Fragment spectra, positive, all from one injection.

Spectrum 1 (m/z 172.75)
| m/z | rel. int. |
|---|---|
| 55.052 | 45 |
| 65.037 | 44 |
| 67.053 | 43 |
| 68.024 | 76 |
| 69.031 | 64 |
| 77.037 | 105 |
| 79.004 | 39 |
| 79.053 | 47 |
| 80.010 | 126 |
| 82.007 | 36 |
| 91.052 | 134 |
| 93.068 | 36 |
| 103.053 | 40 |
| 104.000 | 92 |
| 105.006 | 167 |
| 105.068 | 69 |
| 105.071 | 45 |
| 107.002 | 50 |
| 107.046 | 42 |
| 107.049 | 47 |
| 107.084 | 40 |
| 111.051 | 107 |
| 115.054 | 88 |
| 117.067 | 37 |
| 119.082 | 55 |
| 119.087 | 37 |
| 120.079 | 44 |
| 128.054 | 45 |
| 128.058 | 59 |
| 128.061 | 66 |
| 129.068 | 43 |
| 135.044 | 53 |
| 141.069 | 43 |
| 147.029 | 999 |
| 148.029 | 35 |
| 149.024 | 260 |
Formula: undetermined. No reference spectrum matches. It comes off at 974 s.

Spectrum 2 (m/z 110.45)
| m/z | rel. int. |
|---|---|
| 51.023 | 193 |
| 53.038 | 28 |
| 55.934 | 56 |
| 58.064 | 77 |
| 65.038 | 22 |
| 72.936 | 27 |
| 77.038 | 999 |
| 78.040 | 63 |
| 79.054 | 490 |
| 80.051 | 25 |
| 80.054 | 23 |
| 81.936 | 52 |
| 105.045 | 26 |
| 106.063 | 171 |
Formula: undetermined. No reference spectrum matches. It comes off at 975 s.

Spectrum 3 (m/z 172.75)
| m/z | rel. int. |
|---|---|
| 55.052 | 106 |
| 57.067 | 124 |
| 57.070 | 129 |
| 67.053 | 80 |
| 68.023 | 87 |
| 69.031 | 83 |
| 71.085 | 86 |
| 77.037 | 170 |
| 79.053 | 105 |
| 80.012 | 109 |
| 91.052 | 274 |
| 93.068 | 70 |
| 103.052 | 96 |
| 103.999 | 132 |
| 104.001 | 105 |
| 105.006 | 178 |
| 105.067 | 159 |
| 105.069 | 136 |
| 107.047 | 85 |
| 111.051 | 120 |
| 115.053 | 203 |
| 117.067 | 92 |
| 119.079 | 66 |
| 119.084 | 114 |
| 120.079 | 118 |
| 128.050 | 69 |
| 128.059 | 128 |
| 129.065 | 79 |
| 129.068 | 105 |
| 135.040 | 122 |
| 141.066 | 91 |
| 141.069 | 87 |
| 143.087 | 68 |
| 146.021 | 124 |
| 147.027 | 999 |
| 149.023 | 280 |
Formula: undetermined. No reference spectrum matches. It comes off at 975 s.

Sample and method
Organism listed for the study: Water
Sample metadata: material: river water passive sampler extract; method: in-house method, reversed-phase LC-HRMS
